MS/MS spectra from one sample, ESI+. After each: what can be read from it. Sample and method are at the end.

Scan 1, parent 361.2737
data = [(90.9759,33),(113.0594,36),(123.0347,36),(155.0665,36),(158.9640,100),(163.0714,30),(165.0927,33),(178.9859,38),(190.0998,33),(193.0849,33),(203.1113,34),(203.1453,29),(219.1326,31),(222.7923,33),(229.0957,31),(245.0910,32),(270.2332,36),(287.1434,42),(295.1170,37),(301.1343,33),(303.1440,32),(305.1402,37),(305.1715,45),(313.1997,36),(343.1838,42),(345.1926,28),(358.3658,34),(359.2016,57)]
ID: Ion formula probably C23H37O3+. Much of the strong signal is not assigned to this ion. It comes off at 12.2 min.

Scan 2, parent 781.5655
data = [(107.9673,8),(109.1057,10),(118.9825,7),(165.0880,8),(168.8609,8),(186.1258,8),(193.0894,8),(196.0823,10),(206.1982,8),(216.9202,11),(226.9474,9),(237.1828,7,"C15H25O2+"),(319.1531,10,"C18H23O5+"),(391.2805,100,"C24H39O4+"),(392.2878,49),(393.2842,11),(413.2659,99,"C26H37O4+"),(414.2709,28),(415.2769,13),(417.3647,20),(438.5055,14),(439.5037,15),(441.4896,8),(445.2867,13),(447.3824,8,"C29H51O3+"),(483.5289,8),(486.3629,10),(779.5778,8)]
ID: Ion formula probably C48H77O8+. Another ion of the same compound would help confirm this. It comes off at 9.3 min.

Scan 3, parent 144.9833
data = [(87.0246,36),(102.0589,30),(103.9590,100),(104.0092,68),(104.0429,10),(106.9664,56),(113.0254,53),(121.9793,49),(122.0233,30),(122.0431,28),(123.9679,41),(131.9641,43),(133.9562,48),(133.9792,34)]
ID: Ion formula probably C5H2N2NaS+. Much of the strong signal is not assigned to this ion. It comes off at 5.1 min.

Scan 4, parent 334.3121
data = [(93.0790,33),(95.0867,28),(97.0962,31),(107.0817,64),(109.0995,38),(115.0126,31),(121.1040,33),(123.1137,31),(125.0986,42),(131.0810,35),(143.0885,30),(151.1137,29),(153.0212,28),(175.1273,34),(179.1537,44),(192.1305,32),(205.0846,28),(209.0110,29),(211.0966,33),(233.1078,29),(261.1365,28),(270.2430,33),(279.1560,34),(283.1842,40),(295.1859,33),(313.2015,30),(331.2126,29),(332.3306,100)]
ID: Ion formula probably C22H40NO+. The call may need more than this one scan. Much of the strong signal is not assigned to this ion. It comes off at 8.4 min.

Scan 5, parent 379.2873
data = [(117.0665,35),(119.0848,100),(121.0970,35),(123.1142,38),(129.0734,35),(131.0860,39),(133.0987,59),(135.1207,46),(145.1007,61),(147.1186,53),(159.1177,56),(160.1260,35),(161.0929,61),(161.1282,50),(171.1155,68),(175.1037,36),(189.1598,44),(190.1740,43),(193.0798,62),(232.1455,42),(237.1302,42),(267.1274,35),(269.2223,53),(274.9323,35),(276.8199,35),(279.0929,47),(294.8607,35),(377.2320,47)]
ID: Ion formula probably C23H39O4+. Much of the strong signal is not assigned to this ion. It comes off at 6.6 min.

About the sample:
Organisms in the study include: Acropora, Porites
Mass spectrometer: maXis
Study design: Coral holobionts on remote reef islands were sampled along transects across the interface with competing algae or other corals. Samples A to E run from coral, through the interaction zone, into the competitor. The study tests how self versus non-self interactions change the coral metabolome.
Sample: material: coral or algae tissue disc; setting: Malden island; extract: 70% methanol; transect sample: D; method: maXis qTOF positive mode
Study: Southern Line Islands Coral Interactions metabolome
Accession: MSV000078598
